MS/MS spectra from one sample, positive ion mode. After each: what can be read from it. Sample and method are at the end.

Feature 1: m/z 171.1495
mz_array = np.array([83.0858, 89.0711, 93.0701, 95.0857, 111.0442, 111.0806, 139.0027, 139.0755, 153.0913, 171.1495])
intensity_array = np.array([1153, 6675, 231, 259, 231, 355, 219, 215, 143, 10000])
ion = ["C6H11+ loss of C3H8N2O", "C3H9N2O+ loss of C6H10", "", "", "", "C7H11O+ loss of C2H8N2", "", "", "", "precursor"]
-> Likely formula C9H18N2O ([M+H]+, ion C9H19N2O+). Confidence 0.89. tR 387 s.
Structure candidates for C9H18N2O [M+H]+, most likely first: 3-Cyclohexyl-1,1-dimethylurea, CN(C)C(=O)NC1CCCCC1, p=14%; 1-Cyclohexyl-3-ethylurea, CCNC(=O)NC1CCCCC1, p=5%; other, p=81%

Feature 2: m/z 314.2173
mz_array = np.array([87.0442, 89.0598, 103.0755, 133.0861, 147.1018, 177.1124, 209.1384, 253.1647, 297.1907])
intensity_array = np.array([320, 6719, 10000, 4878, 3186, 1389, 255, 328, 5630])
ion = ["", "C4H9O2+", "C5H11O2+ (piece *CCOCCOC)", "C6H13O3+", "C7H15O3+ (piece *CCOCCOCCOC)", "", "", "", "C13H29O7+ loss of NH3"]
-> Likely hexaethylene glycol monomethyl ether, COCCOCCOCCOCCOCCOCCO (C13H28O7, [M+NH4]+). Class: Organooxygen compounds. Confidence 0.80. tR 219 s.
Structure candidates for C13H28O7 [M+NH4]+, most likely first: hexaethylene glycol monomethyl ether, COCCOCCOCCOCCOCCOCCO, p=80%; other, p=20%

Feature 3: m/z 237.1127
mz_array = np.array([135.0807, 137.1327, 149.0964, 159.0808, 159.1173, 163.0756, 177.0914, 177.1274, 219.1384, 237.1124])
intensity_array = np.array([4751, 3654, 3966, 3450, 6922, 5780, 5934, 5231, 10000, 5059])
ion = ["C9H11O+", "C10H17+ loss of C3O4", "C10H13O+ loss of C3H4O3", "C11H11O+ loss of C2H6O3", "C12H15+ loss of CH2O4", "C10H11O2+ loss of C3H6O2", "C11H13O2+ loss of C2H4O2", "", "", "precursor"]
-> Composition C13H17O4+; not identified further. Confidence 0.99. tR 390 s.

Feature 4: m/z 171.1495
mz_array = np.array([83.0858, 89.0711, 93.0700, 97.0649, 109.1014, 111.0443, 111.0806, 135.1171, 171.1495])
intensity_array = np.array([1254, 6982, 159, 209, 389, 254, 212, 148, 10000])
ion = ["C6H11+ loss of C3H8N2O", "C3H9N2O+ loss of C6H10", "", "", "C8H13+ loss of CH6N2O", "", "", "", "precursor"]
-> Likely formula C9H18N2O ([M+H]+, ion C9H19N2O+). Confidence 0.89. tR 361 s.
Structure candidates for C9H18N2O [M+H]+, most likely first: 3-Cyclohexyl-1,1-dimethylurea, CN(C)C(=O)NC1CCCCC1, p=14%; 1-Cyclohexyl-3-ethylurea, CCNC(=O)NC1CCCCC1, p=5%; other, p=81%

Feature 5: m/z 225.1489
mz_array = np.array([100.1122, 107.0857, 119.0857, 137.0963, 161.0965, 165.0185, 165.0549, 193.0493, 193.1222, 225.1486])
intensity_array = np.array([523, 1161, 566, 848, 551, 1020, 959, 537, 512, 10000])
ion = ["", "C8H11+", "C9H11+", "C9H13O+ loss of C4H8O2", "C11H13O+ loss of C2H8O2", "", "", "", "C12H17O2+ loss of CH4O", "precursor"]
-> Likely formula C13H20O3 ([M+H]+, ion C13H21O3+). Confidence 0.84. tR 237 s.

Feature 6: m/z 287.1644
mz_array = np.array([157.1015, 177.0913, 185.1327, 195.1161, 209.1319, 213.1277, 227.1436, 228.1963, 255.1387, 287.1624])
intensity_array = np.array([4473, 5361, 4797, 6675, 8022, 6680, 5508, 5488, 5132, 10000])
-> Mass differences fit CH4O to 255.1387, C2H4O2 to 227.1436. Small ions: 157.1015 C12H13+. tR 348 s.

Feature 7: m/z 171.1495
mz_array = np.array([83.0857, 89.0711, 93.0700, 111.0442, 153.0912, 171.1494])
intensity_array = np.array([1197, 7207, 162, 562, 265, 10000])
ion = ["C6H11+ loss of C3H8N2O", "C3H9N2O+ loss of C6H10", "", "", "", "precursor"]
-> Likely formula C9H18N2O ([M+H]+, ion C9H19N2O+). Confidence 0.89. tR 343 s.
Structure candidates for C9H18N2O [M+H]+, most likely first: 3-Cyclohexyl-1,1-dimethylurea, CN(C)C(=O)NC1CCCCC1, p=14%; 1-Cyclohexyl-3-ethylurea, CCNC(=O)NC1CCCCC1, p=5%; other, p=81%

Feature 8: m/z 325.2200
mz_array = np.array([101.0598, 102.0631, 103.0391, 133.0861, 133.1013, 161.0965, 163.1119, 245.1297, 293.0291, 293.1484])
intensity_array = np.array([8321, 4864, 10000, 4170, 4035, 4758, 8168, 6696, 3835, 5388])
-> Possibly a dimer of the ion at 163.1119. Small ions: 163.1119 C11H15O+, 133.1013 C10H13+, 103.0391 C4H7O3+, 101.0598 C5H9O2+. tR 266 s.

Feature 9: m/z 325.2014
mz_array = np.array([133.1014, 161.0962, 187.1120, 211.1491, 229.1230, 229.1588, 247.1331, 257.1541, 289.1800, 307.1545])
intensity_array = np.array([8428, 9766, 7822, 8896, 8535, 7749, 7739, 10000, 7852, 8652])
ion = ["C10H13+", "C11H13O+", "", "C16H19+", "C15H17O2+ loss of C3H12O3", "C16H21O+ loss of C2H8O4", "C15H19O3+ loss of C3H10O2", "C17H21O2+ loss of CH8O3", "C18H25O3+ loss of 2 H2O", ""]
-> Likely formula C18H28O5 ([M+H]+, ion C18H29O5+). Confidence 0.87. tR 341 s.

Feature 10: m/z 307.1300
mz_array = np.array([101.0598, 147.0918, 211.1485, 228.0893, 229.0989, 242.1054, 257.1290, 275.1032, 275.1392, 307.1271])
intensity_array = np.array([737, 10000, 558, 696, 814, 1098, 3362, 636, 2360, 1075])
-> Small ions: 147.0918 C9H11N2+, 101.0598 C5H9O2+. Candidate ion formulas, none certain: C15H19N2O5+ 0.12. tR 264 s.

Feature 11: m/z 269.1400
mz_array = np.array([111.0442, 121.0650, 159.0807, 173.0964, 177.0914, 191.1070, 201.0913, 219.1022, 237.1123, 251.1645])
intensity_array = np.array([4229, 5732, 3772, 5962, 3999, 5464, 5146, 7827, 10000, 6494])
ion = ["C6H7O2+", "C8H9O+", "C11H11O+", "C12H13O+ loss of C2H8O4", "C11H13O2+ loss of C3H8O3", "C12H15O2+ loss of C2H6O3", "C13H13O2+ loss of CH8O3", "C13H15O3+ loss of CH6O2", "C13H17O4+ loss of CH4O", ""]
-> Likely formula C14H20O5 ([M+H]+, ion C14H21O5+). Confidence 0.85. tR 402 s.

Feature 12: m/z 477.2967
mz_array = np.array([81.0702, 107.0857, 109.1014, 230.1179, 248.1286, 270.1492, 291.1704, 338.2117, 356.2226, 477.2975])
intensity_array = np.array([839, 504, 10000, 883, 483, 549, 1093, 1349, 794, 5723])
ion = ["C6H9+", "C8H11+", "C8H13+", "C14H16NO2+", "C14H18NO3+", "C17H20NO2+", "C16H23N2O3+", "", "C22H30NO3+", "precursor"]
-> Likely formula C26H40N2O6 ([M+H]+, ion C26H41N2O6+). Confidence 0.81. tR 394 s.

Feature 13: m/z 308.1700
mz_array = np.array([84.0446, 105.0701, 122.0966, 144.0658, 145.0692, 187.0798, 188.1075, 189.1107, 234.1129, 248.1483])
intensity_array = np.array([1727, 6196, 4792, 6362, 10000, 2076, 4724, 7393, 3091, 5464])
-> Mass differences fit C2H4O2 to 248.1483. Small ions: 144.0658 C6H10NO3+, 122.0966 C8H12N+, 105.0701 C8H9+, 84.0446 C4H6NO+. tR 335 s.

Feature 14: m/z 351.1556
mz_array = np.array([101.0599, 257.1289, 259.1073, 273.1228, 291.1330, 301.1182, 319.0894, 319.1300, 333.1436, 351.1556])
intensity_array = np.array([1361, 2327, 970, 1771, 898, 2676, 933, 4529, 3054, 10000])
ion = ["C5H9O2+", "C15H17N2O2+ loss of C2H6O4", "C14H15N2O3+ loss of C3H8O3", "C15H17N2O3+ loss of C2H6O3", "", "C16H17N2O4+ loss of CH6O2", "", "C16H19N2O5+ loss of CH4O", "C17H21N2O5+ loss of H2O", "precursor"]
-> Likely formula C17H22N2O6 ([M+H]+, ion C17H23N2O6+). Confidence 0.78. tR 226 s.

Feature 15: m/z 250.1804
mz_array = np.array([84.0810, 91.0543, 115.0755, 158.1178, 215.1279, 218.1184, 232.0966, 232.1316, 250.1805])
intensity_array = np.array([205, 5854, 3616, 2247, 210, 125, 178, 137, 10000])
ion = ["", "C7H7+", "C6H11O2+", "C8H16NO2+ loss of C7H8", "", "", "", "", "precursor"]
-> Likely formula C15H24NO2 ([M]+, ion C15H24NO2+). Confidence 0.76. tR 251 s.
Structure candidates for C15H24NO2 [M]+, most likely first: COC(=O)CCCC[N+](C)(C)Cc1ccccc1 (in silico), p=8%; C[N+](C)(CCCCCC(=O)O)Cc1ccccc1 (in silico), p=3%; benzyl-dimethyl-(3-propanoyloxypropyl)azanium, CCC(=O)OCCC[N+](C)(C)Cc1ccccc1, p=3%; other, p=86%

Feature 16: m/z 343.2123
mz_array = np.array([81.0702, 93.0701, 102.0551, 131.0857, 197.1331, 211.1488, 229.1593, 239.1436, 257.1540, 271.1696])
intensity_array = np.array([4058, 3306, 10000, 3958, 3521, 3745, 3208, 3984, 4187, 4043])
ion = ["C6H9+", "C7H9+", "", "C10H11+", "C15H17+", "C16H19+", "C16H21O+", "C17H19O+", "C17H21O2+ loss of CH10O4", "C18H23O2+ loss of H8O4"]
-> Likely formula C18H30O6 ([M+H]+, ion C18H31O6+). Confidence 0.96. tR 350 s.

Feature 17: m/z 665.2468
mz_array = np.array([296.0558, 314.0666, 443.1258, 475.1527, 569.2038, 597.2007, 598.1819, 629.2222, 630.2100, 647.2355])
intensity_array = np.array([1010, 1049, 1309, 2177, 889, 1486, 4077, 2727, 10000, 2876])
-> Mass differences fit H2O to 647.2355, H2O + NH3 to 630.2100. tR 397 s.

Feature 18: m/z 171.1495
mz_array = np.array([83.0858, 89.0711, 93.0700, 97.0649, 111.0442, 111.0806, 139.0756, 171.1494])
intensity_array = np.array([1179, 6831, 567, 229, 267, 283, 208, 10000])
ion = ["C6H11+ loss of C3H8N2O", "C3H9N2O+ loss of C6H10", "C7H9+ loss of C2H10N2O", "", "", "C7H11O+ loss of C2H8N2", "", "precursor"]
-> Likely formula C9H18N2O ([M+H]+, ion C9H19N2O+). Confidence 0.89. tR 369 s.
Structure candidates for C9H18N2O [M+H]+, most likely first: 3-Cyclohexyl-1,1-dimethylurea, CN(C)C(=O)NC1CCCCC1, p=14%; 1-Cyclohexyl-3-ethylurea, CCNC(=O)NC1CCCCC1, p=5%; other, p=81%

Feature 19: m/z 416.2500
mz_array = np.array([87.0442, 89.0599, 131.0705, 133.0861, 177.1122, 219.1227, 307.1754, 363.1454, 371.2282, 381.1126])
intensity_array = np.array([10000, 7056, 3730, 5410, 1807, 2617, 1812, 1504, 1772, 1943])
ion = ["C4H7O2+", "C4H9O2+", "C6H11O3+", "C6H13O3+", "C8H17O4+", "C10H19O5+", "C14H27O7+", "", "C16H35O9+ loss of CH3NO", ""]
-> Tentatively O=C(O)CCOCCOCCOCCOCCOCCOCCOCCO (C17H34O10, [M+NH4]+). Confidence 0.69. tR 257 s.
Structure candidates for C17H34O10 [M+NH4]+, most likely first: O=C(O)CCOCCOCCOCCOCCOCCOCCOCCO, p=69%; other, p=31%

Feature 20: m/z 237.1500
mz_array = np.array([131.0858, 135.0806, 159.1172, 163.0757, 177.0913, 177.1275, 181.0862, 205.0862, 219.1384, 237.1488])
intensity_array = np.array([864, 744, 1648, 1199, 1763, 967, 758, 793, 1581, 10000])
ion = ["C10H11+", "C9H11O+", "C12H15+ loss of C2H6O3", "C10H11O2+ loss of C4H10O", "C11H13O2+ loss of C3H8O", "C12H17O+ loss of C2H4O2", "C10H13O3+ loss of C4H8", "", "C14H19O2+ loss of H2O", "precursor"]
-> Likely formula C14H20O3 ([M+H]+, ion C14H21O3+). Confidence 0.87. tR 385 s.

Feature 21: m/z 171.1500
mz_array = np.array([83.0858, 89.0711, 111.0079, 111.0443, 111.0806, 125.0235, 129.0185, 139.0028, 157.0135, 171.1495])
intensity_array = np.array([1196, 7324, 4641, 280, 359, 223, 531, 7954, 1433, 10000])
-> Likely formula C9H18N2O ([M+H]+, ion C9H19N2O+). tR 381 s.

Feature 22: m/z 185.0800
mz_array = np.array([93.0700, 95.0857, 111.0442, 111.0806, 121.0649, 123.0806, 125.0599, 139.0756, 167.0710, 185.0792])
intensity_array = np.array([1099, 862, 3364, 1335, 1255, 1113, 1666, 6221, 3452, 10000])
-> Mass differences fit CH2O2 to 139.0756, C2H4O2 to 125.0599, CH2O2 + H2O to 121.0649, C2H2O3 to 111.0806. Small ions: 167.0710 C9H11O3+, 125.0599 C7H9O2+, 123.0806 C8H11O+, 121.0649 C8H9O+, 111.0806 C7H11O+, 111.0442 C6H7O2+, 95.0857 C7H11+, 93.0700 C7H9+. tR 224 s.

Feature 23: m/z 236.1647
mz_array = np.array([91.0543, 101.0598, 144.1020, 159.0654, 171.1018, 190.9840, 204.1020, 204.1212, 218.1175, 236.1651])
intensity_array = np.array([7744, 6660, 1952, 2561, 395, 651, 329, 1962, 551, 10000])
ion = ["C7H7+", "C5H9O2+", "C7H14NO2+ loss of C7H8", "", "", "", "", "", "", "precursor"]
-> Composition C14H22NO2+; not identified further. Confidence 0.99. tR 215 s.
Structure candidates, most likely first: benzyl-(4-methoxy-4-oxobutyl)-dimethylazanium, COC(=O)CCC[N+](C)(C)Cc1ccccc1 as [M]+, p=24%; 5-(1-phenylpropan-2-ylamino)pentanoic acid, CC(Cc1ccccc1)NCCCCC(=O)O as [M+H]+, p=5%; other, p=71%

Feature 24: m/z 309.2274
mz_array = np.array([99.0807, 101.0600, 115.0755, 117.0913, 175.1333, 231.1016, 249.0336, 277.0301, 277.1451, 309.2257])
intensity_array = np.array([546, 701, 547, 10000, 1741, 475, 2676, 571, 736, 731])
ion = ["C6H11O+", "C5H9O2+", "C6H11O2+", "C6H13O2+", "C9H19O3+", "", "", "", "", "precursor"]
-> Tentatively PPG (5), CC(O)COC(C)COC(C)COC(C)COC(C)CO or a related isomer (C15H32O6, [M+H]+). Confidence 0.54. tR 325 s.

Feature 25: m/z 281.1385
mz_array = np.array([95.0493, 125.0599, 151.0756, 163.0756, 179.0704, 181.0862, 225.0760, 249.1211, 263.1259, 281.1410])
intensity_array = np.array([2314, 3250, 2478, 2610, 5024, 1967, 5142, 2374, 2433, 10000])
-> Mass differences fit C4H8 to 225.0760. Candidate ion formulas, none certain: C15H21O5+ 0.85. Top candidate: [M+H]+ of C15H20O5. If C15H21O5+: fragment formulas: 225.0760 C11H13O5+, 181.0862 C10H13O3+, 179.0704 C10H11O3+, 163.0756 C10H11O2+, 151.0756 C9H11O2+, 125.0599 C7H9O2+, 95.0493 C6H7O+. tR 233 s.

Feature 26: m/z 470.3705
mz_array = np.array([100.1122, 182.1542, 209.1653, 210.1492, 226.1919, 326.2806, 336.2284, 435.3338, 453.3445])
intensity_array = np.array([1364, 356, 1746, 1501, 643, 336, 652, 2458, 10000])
ion = ["C6H14N+", "", "C12H21N2O+", "C12H20NO2+", "C12H24N3O+", "", "", "C24H43N4O3+ loss of H2O + NH3", "C24H45N4O4+ loss of NH3"]
-> Tentatively O=C1CCCCC(=O)NCCCCCCNC(=O)CCCCC(=O)NCCCCCCN1 (C24H44N4O4, [M+NH4]+). Class: Lactams. Confidence 0.68. tR 280 s.
Structure candidates for C24H44N4O4 [M+NH4]+, most likely first: O=C1CCCCC(=O)NCCCCCCNC(=O)CCCCC(=O)NCCCCCCN1, p=68%; other, p=32%

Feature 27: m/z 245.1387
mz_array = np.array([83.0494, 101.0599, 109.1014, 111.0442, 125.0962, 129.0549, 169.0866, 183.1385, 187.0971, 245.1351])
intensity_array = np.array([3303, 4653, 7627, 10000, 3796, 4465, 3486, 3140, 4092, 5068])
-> Candidate ion formulas, none certain: C12H21O5+ 0.86. Top candidate: [M+H]+ of C12H20O5. If C12H21O5+: peaks explained: 187.0971 C9H15O4+, 183.1385 C11H19O2+, 169.0866 C9H13O3+, 129.0549 C6H9O3+, 125.0962 C8H13O+, 111.0442 C6H7O2+, 109.1014 C8H13+, 101.0599 C5H9O2+, 83.0494 C5H7O+. tR 279 s.

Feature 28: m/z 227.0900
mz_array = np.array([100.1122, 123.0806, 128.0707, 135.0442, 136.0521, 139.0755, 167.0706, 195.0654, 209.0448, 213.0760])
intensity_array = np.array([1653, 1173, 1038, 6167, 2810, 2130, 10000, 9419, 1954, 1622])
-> Small ions: 123.0806 C8H11O+. tR 298 s.

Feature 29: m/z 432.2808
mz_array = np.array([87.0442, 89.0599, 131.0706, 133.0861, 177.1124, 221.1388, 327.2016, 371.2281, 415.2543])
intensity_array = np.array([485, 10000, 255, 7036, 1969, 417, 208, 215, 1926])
ion = ["C4H7O2+", "C4H9O2+ (piece *CCOCCO)", "", "C6H13O3+ (piece *CCOCCOCCO)", "C8H17O4+ (piece *CCOCCOCCOCCO)", "C10H21O5+ (piece *CCOCCOCCOCCOCCO)", "", "", "C18H39O10+ loss of NH3"]
-> Likely Nonaethylene glycol, OCCOCCOCCOCCOCCOCCOCCOCCOCCO (C18H38O10, [M+NH4]+). Class: Organooxygen compounds. Confidence 0.88. tR 231 s.
Structure candidates for C18H38O10 [M+NH4]+, most likely first: Nonaethylene glycol, OCCOCCOCCOCCOCCOCCOCCOCCOCCO, p=88%; other, p=12%

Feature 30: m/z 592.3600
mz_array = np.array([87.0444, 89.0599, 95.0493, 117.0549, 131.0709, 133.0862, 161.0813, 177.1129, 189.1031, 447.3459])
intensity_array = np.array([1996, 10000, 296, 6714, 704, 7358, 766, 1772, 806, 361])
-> Candidate ion formulas, none certain: C31H50N3O8+ 0.63. If C31H50N3O8+: fragment formulas: 189.1031 C11H13N2O+, 161.0813 C7H13O4+, 131.0709 C6H11O3+, 117.0549 C5H9O3+, 87.0444 C4H7O2+. tR 308 s.

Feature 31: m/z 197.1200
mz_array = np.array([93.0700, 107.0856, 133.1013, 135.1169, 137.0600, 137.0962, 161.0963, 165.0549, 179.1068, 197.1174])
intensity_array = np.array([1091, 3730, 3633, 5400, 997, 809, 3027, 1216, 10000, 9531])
ion = ["C7H9+", "C8H11+ loss of C3H6O3", "C10H13+ loss of CH2O2 + H2O", "C10H15+ loss of CH2O3", "C8H9O2+ loss of C3H8O", "C9H13O+ loss of C2H4O2", "C11H13O+ loss of 2 H2O", "", "C11H15O2+ loss of H2O", "precursor"]
-> Likely formula C11H16O3 ([M+H]+, ion C11H17O3+). Confidence 0.86. tR 294 s.
Structure candidates for C11H16O3 [M+H]+, most likely first: Loliolide, CC1(C)CC(O)CC2(C)OC(=O)C=C12, p=29%; other, p=71%

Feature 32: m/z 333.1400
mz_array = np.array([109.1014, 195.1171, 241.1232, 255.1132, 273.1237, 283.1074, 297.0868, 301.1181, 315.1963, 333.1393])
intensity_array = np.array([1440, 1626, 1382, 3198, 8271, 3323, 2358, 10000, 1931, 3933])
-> Small ions: 109.1014 C8H13+. tR 369 s.

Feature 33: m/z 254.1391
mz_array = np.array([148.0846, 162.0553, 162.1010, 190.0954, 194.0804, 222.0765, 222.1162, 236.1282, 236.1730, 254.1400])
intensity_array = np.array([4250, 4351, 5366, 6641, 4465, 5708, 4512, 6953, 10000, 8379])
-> Composition C13H20NO4+; not identified further. A better scan would help confirm this. tR 322 s.

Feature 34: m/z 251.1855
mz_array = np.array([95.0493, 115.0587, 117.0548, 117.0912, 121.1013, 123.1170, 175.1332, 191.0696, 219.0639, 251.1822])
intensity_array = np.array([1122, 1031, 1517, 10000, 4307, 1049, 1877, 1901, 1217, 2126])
ion = ["C6H7O+", "", "C5H9O3+", "C6H13O2+", "C9H13+", "C9H15+", "C9H19O3+ loss of C3H8O2", "", "", ""]
-> Ion formula probably C12H27O5+. Confidence 0.67. tR 269 s.
Structure candidates for C12H26O5 [M+H]+, most likely first: Tetrapropylene glycol, CC(O)COC(C)COC(C)COC(C)CO, p=13%; CC(O)COC(C)COCC(C)OCC(C)O, p=7%; 3,6,9,12,15-Pentaoxaheptadecane, CCOCCOCCOCCOCCOCC, p=5%; other, p=75%

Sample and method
Source given for the study: environmental samples
Acquired on: Q Exactive
Material: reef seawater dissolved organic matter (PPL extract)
Setting: coral reef, Moorea
Extract: solid-phase extraction (PPL)
Data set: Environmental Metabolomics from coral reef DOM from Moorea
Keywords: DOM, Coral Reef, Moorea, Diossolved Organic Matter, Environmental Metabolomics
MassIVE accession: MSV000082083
